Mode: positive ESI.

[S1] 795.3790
81.034 5 C5H5O+
81.070 3
98.984 100 H4O4P+
99.045 3
109.029 43 C6H5O2+
116.995 3
127.039 90 C6H7O3+
137.000 5 C3H6O4P+
145.050 23 C6H9O4+
155.011 30 C3H8O5P+
165.055 4
173.021 55 C3H10O6P+
183.006 45 C4H8O6P+
183.065 7 C9H11O4+
207.006 11 C6H8O6P+
225.016 24 C6H10O7P+
263.032 18 C9H12O7P+
281.043 18 C9H14O8P+
299.053 35 C9H16O9P+
299.259 63 C18H35O3+
317.064 14 C9H18O10P+
443.095 20
Annotation: Ion formula probably C33H64O19P+. Retention time: 268 s.

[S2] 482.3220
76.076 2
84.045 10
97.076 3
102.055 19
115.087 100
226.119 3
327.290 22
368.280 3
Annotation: Fragments with one fitting formula: 115.087 C5H11N2O+, 102.055 C4H8NO2+, 84.045 C4H6NO+. Tentative formulas, best first: C25H44N3O6+, score 0.18. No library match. Retention time: 315 s.

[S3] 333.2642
81.070 57 C6H9+
85.065 16 C5H9O+
85.101 21 C6H13+
93.070 15 C7H9+
95.086 53 C7H11+
107.086 13 C8H11+
109.101 38 C8H13+
113.096 28 C7H13O+
121.101 24 C9H13+
123.117 18 C9H15+
127.112 19 C8H15O+
133.101 18 C10H13+
135.117 21 C10H15+
139.112 11 C9H15O+
147.117 13 C11H15+
149.133 13 C11H17+
153.128 10 C10H17O+
165.128 11 C11H17O+
169.122 11 C10H17O2+
187.133 18 C10H19O3+
261.222 16 C18H29O+ loss of H8O4
279.232 100 C18H31O2+ loss of 3 H2O
Annotation: C18H37O5+; most likely C18H36O5 as [M+H]+. No structure assigned. Likely class: Fatty Acyls. Retention time: 263 s.
Structure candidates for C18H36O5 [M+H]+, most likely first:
- 9,11,12-trihydroxyoctadecanoic acid, CCCCCCC(O)C(O)CC(O)CCCCCCCC(=O)O: 9%
- 10,11,12-trihydroxyoctadecanoic acid, CCCCCCC(O)C(O)C(O)CCCCCCCCC(=O)O: 6%
- 9,10,12-trihydroxyoctadecanoic acid, CCCCCCC(O)CC(O)C(O)CCCCCCCC(=O)O: 5%
- not listed: 80%

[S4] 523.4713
81.070 36 C6H9+
83.086 19 C6H11+
85.065 2
85.101 14 C6H13+
95.086 48 C7H11+
97.101 18 C7H13+
99.081 1
109.101 28 C8H13+
111.117 14 C8H15+
123.117 13 C9H15+
125.133 5 C9H17+
136.062 2
137.133 7 C10H17+
138.022 1
151.148 5 C11H19+
156.922 1
165.165 1
207.211 4 C15H27+
225.222 2 C15H29O+
259.229 1
433.177 1
523.473 100 C33H63O4+ (precursor)
Annotation: Ion formula probably C33H63O4+. Retention time: 307 s.

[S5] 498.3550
83.085 2
84.045 17 C4H6NO+
97.076 2
102.055 29 C4H8NO2+
115.087 100 C5H11N2O+
226.120 2
237.222 4
254.248 13 C16H32NO+
356.280 5 C20H38NO4+
384.274 4 C21H38NO5+
Annotation: C26H48N3O6+; most likely C26H47N3O6 as [M+H]+. No structure assigned. Retention time: 305 s.

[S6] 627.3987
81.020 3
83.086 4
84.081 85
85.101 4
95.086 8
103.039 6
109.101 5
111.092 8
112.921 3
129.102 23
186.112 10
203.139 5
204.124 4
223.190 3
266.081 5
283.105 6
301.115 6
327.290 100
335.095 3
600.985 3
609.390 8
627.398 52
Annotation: Tentative formulas, best first: C29H60N2O10P+, score 0.66; C34H56N2NaO7+, score 0.31. Top candidate: [M+H]+ of C29H59N2O10P. Under C29H60N2O10P+: peaks explained: 609.390 C29H58N2O9P+, 327.290 C20H39O3+, 283.105 C9H20N2O6P+, 266.081 C16H12NO3+, 204.124 C9H18NO4+, 203.139 C9H19N2O3+, 186.112 C9H16NO3+, 129.102 C6H13N2O+, 111.092 C6H11N2+, 109.101 C8H13+, 103.039 C4H7O3+, 95.086 C7H11+, 85.101 C6H13+, 84.081 C5H10N+, 83.086 C6H11+. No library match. Retention time: 311 s.

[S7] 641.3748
81.070 13 C6H9+
83.086 8 C6H11+
85.029 10 C4H5O2+
85.101 4
95.086 17 C7H11+
97.029 2
97.101 10 C7H13+
109.101 10 C8H13+
111.117 11 C8H15+
123.117 7 C9H15+
125.132 4
127.039 3
137.132 5 C10H17+
145.050 5 C6H9O4+
151.149 3
207.210 3
225.222 4
243.232 4
299.258 100 C18H35O3+
317.269 11 C18H37O4+
Annotation: Ion formula probably C30H57O14+. Retention time: 297 s.

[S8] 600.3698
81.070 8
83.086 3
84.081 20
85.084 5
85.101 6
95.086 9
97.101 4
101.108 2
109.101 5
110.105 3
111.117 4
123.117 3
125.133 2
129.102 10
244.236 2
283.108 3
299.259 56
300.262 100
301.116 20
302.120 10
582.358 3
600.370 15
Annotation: Fragments with one fitting formula: 129.102 C6H13N2O+, 109.101 C8H13+, 95.086 C7H11+, 85.101 C6H13+, 84.081 C5H10N+, 81.070 C6H9+. Possible markers: 84.081 (lysine or pipecolate immonium). Formula: undetermined. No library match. Retention time: 297 s.

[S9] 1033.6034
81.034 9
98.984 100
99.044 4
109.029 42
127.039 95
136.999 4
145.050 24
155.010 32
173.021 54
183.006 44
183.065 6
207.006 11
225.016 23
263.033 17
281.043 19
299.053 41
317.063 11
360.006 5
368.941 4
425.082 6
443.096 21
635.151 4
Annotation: Fragments with one fitting formula: 145.050 C6H9O4+, 127.039 C6H7O3+, 109.029 C6H5O2+, 81.034 C5H5O+. Formula: undetermined. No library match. Retention time: 309 s.

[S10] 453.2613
81.070 9 C6H9+
83.086 6 C6H11+
85.101 5 C6H13+
95.086 13 C7H11+
97.101 5 C7H13+
98.984 13 H4O4P+
109.101 7 C8H13+
111.117 3
123.117 6 C9H15+
137.000 2
137.132 3
155.010 44 C3H8O5P+
281.100 4
299.259 100 C18H35O3+
367.135 3
435.252 10 C21H40O7P+ loss of H2O
Annotation: Ion formula probably C21H42O8P+. Likely class: Glycerophospholipids. Retention time: 288 s.

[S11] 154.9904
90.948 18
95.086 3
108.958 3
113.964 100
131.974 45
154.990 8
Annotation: Reads as iron adduct ion (FeC4H7N2O+). Retention time: 297 s.

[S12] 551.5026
79.054 2
81.070 37 C6H9+
83.086 25 C6H11+
85.065 2
85.101 15 C6H13+
95.086 54 C7H11+
97.101 22 C7H13+
99.081 1
109.101 28 C8H13+
111.117 11 C8H15+
123.117 17 C9H15+
125.132 4 C9H17+
137.133 8 C10H17+
151.148 4 C11H19+
165.163 1
179.179 1
207.212 2
225.221 1
235.242 2
253.254 1
447.347 1
551.504 100 C35H67O4+ (precursor)
Annotation: Ion formula probably C35H67O4+. Likely class: Glycerolipids. Retention time: 310 s.

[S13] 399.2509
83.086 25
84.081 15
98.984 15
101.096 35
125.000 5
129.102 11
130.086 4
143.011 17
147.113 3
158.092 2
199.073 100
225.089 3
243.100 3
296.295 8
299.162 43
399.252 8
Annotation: Fragments with one fitting formula: 129.102 C6H13N2O+, 101.096 C6H13O+, 84.081 C5H10N+, 83.086 C6H11+. Formula: undetermined. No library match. Retention time: 317 s.

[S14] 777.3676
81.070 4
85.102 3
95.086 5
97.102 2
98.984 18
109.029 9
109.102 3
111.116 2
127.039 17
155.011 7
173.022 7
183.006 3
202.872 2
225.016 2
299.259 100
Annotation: Fragments with one fitting formula: 127.039 C6H7O3+, 109.029 C6H5O2+. Formula: undetermined. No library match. Retention time: 269 s.

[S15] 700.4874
81.070 17 C6H9+
83.086 5 C6H11+
85.101 7 C6H13+
95.086 19 C7H11+
97.101 6 C7H13+
109.101 14 C8H13+
111.117 5 C8H15+
120.966 100
123.117 5 C9H15+
164.009 74 C2H8NNaO4P+
178.024 12 C3H10NNaO4P+
302.306 34 C18H40NO2+
401.206 6 C18H35NaO6P+
417.209 4
523.472 40 C33H63O4+
537.490 21 C34H65O4+
545.455 40
559.470 27 C34H64NaO4+
643.431 40 C33H65NaO8P+ loss of C3H7N
657.451 15
666.040 4
700.489 30 C36H72NNaO8P+ (precursor)
Annotation: Ion formula C36H72NNaO8P+; adduct and structure open. Likely class: Glycerophospholipids. Retention time: 316 s.

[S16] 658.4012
81.070 7 C6H9+
83.086 5 C6H11+
85.029 12 C4H5O2+
85.101 3
95.086 10 C7H11+
97.028 4
97.101 7 C7H13+
109.101 8 C8H13+
111.117 8 C8H15+
123.117 6 C9H15+
125.133 4
127.039 5 C6H7O3+
137.133 5 C10H17+
145.050 7 C6H9O4+
151.148 3
207.211 4 C15H27+
225.221 4
243.232 4 C15H31O2+
299.258 100 C18H35O3+
317.269 20 C18H37O4+
Annotation: Ion formula probably C30H60NO14+. Retention time: 292 s.

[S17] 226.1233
84.960 16
91.054 100 C7H7+
102.971 3
117.980 2
143.997 9
148.076 6 C9H10NO+ loss of C6H6
161.970 3
162.008 26
180.019 3
181.101 10 C14H13+ loss of CH3NO
185.024 2
226.123 17 C15H16NO+ (precursor)
Annotation: Ion formula probably C15H16NO+. Retention time: 265 s.

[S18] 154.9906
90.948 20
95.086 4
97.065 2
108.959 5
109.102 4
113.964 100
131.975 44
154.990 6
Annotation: Likely inorganic or metal-containing ion. Retention time: 239 s.

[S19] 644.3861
81.070 7 C6H9+
83.086 6 C6H11+
85.029 12 C4H5O2+
85.101 3
95.086 7 C7H11+
97.028 3
97.101 14 C7H13+
109.101 4 C8H13+
111.117 7 C8H15+
123.117 3
127.039 4 C6H7O3+
137.133 3
145.050 8 C6H9O4+
193.196 3
211.206 5 C14H27O+
229.216 5 C14H29O2+
285.243 100 C17H33O3+
303.253 22 C17H35O4+
516.405 2
Annotation: Ion formula probably C29H58NO14+. Retention time: 281 s.

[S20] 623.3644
81.034 10 C5H5O+
81.070 16 C6H9+
83.086 7 C6H11+
85.029 61 C4H5O2+
85.101 5 C6H13+
95.086 17 C7H11+
97.029 35 C5H5O2+
97.101 10 C7H13+
99.044 6 C5H7O2+
109.029 16 C6H5O2+
109.101 11 C8H13+
111.117 8 C8H15+
123.117 8 C9H15+
127.039 51 C6H7O3+
145.049 19 C6H9O4+
183.066 12 C9H11O4+
201.076 5 C9H13O5+
299.259 100 C18H35O3+
341.268 6 C20H37O4+
425.290 5 C24H41O6+
443.301 8 C24H43O7+
518.029 5
Annotation: Ion formula probably C30H55O13+. Retention time: 293 s.

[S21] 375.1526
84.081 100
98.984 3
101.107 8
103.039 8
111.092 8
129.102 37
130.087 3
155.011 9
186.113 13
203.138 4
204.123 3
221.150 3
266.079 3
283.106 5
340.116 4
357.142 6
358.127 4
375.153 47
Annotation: Fragments with one fitting formula: 129.102 C6H13N2O+, 111.092 C6H11N2+, 103.039 C4H7O3+, 101.107 C5H13N2+, 84.081 C5H10N+. Possible markers: 84.081 (lysine or pipecolate immonium). Tentative formulas, best first: C17H24N2NaO6+, score 0.49. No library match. Retention time: 297 s.

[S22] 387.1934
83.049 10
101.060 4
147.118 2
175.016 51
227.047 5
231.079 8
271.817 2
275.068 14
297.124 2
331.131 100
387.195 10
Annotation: Ion formula probably C21H27N2O5+. Retention time: 286 s.

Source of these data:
Species: Bacillus subtilis
Mass spectrometer: Q Exactive
Preparation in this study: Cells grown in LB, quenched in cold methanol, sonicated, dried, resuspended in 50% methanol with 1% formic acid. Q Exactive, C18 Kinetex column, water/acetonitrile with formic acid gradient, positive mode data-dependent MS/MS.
Data set: Bacillus-Fungus interaction IV
MassIVE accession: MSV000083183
